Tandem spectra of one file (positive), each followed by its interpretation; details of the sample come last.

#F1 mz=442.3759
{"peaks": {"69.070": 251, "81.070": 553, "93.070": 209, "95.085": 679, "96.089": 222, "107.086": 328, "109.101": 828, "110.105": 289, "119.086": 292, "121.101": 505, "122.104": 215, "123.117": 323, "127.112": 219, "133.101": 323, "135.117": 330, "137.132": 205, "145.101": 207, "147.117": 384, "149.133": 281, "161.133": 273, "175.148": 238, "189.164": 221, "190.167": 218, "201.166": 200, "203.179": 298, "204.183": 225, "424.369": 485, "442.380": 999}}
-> The ion is C30H49O2+. Class: Prenol lipids. The selected precursor is its M+1 isotope peak. RT 7.8 min.

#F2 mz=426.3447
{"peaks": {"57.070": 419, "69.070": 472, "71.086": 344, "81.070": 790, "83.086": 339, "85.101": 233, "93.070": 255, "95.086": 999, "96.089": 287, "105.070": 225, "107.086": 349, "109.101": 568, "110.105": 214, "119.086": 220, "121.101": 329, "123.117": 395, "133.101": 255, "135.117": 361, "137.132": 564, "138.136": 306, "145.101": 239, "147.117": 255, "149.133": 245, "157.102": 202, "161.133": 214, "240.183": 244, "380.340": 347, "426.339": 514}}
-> Tentative composition C29H45O2+. The selected precursor is its M+1 isotope peak. RT 7.8 min.

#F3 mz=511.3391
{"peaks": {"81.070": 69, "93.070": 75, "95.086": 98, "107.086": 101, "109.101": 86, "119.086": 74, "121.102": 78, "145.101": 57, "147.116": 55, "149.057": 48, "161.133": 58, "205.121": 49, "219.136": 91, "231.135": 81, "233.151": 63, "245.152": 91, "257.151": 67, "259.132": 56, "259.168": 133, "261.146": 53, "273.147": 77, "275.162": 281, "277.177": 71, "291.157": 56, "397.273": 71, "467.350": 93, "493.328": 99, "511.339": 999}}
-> Tentative composition C30H48NaO5+. RT 7.9 min.
Fragment ions: 511.339 C30H48NaO5+ (precursor); 493.328 C30H46NaO4+ loss of H2O; 467.350 C29H48NaO3+ loss of CO2; 397.273 C26H37O3+; 291.157 C15H24NaO4+; 277.177 C15H26NaO3+; 275.162 C15H24NaO3+; 273.147 C15H22NaO3+; 261.146 C14H22NaO3+; 259.168 C15H24NaO2+; 259.132 C16H19O3+; 257.151 C15H22NaO2+; 245.152 C14H22NaO2+; 233.151 C13H22NaO2+; 231.135 C13H20NaO2+; 219.136 C12H20NaO2+; 205.121 C11H18NaO2+; 149.057 C7H10NaO2+; 119.086 C9H11+; 109.101 C8H13+; 107.086 C8H11+; 95.086 C7H11+; 93.070 C7H9+; 81.070 C6H9+

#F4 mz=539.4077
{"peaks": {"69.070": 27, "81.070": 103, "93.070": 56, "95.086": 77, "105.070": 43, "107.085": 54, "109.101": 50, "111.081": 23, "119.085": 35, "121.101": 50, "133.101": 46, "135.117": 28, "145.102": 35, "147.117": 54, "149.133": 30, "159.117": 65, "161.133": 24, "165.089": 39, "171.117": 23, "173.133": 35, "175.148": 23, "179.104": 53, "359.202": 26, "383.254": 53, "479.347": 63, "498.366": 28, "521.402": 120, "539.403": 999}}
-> Low-mass fragments fit 171.117 C13H15+, 119.085 C9H11+, 111.081 C7H11O+, 109.101 C8H13+, 107.085 C8H11+, 105.070 C8H9+, 95.086 C7H11+, 93.070 C7H9+, 81.070 C6H9+, 69.070 C5H9+. Formula: undetermined. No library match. RT 7.9 min.

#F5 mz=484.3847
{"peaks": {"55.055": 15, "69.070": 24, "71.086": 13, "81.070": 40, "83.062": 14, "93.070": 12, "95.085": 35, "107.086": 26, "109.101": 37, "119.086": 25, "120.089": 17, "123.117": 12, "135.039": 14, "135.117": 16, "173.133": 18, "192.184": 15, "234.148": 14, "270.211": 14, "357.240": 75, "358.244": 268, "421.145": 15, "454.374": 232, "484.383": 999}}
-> Tentative composition C30H52NaO3+. The selected precursor is its M+1 isotope peak. RT 8.0 min.

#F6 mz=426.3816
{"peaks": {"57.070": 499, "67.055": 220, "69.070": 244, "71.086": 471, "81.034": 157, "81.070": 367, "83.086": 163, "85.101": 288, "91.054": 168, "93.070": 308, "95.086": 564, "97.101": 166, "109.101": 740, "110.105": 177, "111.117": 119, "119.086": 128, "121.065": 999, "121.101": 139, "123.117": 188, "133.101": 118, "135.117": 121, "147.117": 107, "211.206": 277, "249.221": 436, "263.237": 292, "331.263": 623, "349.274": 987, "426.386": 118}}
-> Low-mass fragments fit 121.065 C8H9O+, 119.086 C9H11+, 111.117 C8H15+, 109.101 C8H13+, 97.101 C7H13+, 95.086 C7H11+, 93.070 C7H9+, 91.054 C7H7+, 85.101 C6H13+, 83.086 C6H11+, 81.070 C6H9+, 81.034 C5H5O+, 71.086 C5H11+, 69.070 C5H9+, 67.055 C5H7+, 57.070 C4H9+. Often a marker: 91.054 (benzyl or tropylium); isomers are possible. Formula: undetermined. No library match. RT 8.1 min.

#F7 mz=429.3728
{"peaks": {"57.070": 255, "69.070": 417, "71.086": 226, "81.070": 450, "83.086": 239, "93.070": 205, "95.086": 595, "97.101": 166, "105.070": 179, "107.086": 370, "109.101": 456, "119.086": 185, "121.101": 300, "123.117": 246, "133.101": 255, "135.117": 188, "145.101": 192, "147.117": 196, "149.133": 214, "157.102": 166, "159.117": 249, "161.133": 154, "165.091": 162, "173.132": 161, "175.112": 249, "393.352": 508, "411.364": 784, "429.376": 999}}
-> Losses from the precursor: 2 H2O to 393.352. Low-mass fragments fit 165.091 C10H13O2+, 119.086 C9H11+, 109.101 C8H13+, 107.086 C8H11+, 105.070 C8H9+, 97.101 C7H13+, 95.086 C7H11+, 93.070 C7H9+, 83.086 C6H11+, 81.070 C6H9+, 71.086 C5H11+, 69.070 C5H9+. Formula: undetermined. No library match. RT 8.3 min.

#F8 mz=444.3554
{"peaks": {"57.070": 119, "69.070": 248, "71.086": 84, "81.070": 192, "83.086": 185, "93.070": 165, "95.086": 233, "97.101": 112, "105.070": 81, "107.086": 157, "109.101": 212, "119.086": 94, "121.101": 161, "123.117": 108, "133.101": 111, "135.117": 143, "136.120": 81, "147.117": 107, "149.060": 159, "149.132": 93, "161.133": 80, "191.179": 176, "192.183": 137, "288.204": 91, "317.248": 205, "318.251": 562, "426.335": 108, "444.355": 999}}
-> Tentative composition C29H47O3+. The selected precursor is its M+1 isotope peak. RT 8.3 min.

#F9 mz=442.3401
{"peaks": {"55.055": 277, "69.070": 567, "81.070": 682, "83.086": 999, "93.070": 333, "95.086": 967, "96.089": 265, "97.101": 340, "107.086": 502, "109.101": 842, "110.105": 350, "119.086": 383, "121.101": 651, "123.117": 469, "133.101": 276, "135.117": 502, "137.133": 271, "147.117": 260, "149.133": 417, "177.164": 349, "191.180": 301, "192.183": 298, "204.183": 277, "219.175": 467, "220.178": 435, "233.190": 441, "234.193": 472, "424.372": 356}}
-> Ion C29H45O3+, likely [M+H]+ of C29H44O3; structure open. Class: Prenol lipids. The selected precursor is its M+1 isotope peak. RT 8.3 min.

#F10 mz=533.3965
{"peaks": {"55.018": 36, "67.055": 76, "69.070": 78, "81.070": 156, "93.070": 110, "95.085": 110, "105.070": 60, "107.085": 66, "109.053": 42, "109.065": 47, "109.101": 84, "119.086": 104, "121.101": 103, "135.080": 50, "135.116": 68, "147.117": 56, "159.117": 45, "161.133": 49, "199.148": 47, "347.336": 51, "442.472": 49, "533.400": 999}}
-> Low-mass fragments fit 119.086 C9H11+, 109.101 C8H13+, 109.065 C7H9O+, 107.085 C8H11+, 105.070 C8H9+, 95.085 C7H11+, 93.070 C7H9+, 81.070 C6H9+, 55.018 C3H3O+. Formula: undetermined. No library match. RT 8.4 min.

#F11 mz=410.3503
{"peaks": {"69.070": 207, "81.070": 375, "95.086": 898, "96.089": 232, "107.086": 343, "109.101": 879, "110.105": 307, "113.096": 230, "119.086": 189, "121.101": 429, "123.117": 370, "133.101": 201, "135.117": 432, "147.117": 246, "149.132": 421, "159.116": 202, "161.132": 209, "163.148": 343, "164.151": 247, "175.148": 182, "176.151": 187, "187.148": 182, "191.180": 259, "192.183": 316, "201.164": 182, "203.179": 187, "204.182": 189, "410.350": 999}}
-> The ion is C29H45O+. The selected precursor is its M+1 isotope peak. RT 8.4 min.

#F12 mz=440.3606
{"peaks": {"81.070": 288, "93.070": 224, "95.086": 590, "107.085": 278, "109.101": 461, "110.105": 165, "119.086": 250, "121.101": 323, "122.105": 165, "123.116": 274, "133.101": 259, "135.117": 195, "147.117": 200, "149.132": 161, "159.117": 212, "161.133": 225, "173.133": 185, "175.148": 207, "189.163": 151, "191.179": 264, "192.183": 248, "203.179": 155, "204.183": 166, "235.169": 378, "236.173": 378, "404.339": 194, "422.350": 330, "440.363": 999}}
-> Tentative composition C30H47O2+. The selected precursor is its M+1 isotope peak. RT 8.5 min.

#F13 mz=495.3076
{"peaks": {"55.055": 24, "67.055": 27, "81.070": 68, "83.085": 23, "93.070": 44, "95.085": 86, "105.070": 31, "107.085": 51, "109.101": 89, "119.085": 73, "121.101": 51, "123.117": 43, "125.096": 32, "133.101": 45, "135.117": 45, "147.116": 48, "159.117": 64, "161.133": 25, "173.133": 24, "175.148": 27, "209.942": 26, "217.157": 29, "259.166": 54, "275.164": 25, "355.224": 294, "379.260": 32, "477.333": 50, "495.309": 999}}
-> Tentative composition C29H44NaO5+. RT 8.5 min.
Fragment ions: 495.309 C29H44NaO5+ (precursor); 379.260 C24H36NaO2+; 355.224 C21H32NaO3+; 275.164 C17H23O3+; 259.166 C15H24NaO2+; 217.157 C13H22NaO+; 175.148 C13H19+; 125.096 C8H13O+; 119.085 C9H11+; 109.101 C8H13+; 107.085 C8H11+; 105.070 C8H9+; 95.085 C7H11+; 93.070 C7H9+; 83.085 C6H11+; 81.070 C6H9+; 67.055 C5H7+; 55.055 C4H7+

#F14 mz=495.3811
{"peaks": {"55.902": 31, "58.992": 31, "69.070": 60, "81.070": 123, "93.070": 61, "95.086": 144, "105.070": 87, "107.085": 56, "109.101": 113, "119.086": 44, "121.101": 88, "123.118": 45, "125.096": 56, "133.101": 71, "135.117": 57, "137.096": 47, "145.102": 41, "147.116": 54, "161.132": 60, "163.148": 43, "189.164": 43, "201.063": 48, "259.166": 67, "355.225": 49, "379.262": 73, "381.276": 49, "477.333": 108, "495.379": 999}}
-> Tentative composition C31H52NaO3+. RT 8.6 min.
Fragment ions: 495.379 C31H52NaO3+ (precursor); 381.276 C24H38NaO2+; 355.225 C21H32NaO3+; 259.166 C15H24NaO2+; 189.164 C14H21+; 163.148 C12H19+; 137.096 C9H13O+; 125.096 C8H13O+; 119.086 C9H11+; 109.101 C8H13+; 107.085 C8H11+; 105.070 C8H9+; 95.086 C7H11+; 93.070 C7H9+; 81.070 C6H9+; 69.070 C5H9+

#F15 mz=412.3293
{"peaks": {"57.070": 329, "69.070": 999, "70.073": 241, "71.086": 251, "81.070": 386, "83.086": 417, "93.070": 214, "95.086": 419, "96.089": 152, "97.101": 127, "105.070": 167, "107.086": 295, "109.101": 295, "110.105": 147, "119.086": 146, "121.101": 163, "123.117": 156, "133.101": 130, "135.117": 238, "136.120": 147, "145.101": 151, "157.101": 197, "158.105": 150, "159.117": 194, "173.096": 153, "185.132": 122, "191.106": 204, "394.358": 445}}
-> The ion is C28H43O2+. The selected precursor is its M+1 isotope peak. RT 8.7 min.

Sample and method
Source given for the study: environmental samples
Acquired on: Q Exactive
This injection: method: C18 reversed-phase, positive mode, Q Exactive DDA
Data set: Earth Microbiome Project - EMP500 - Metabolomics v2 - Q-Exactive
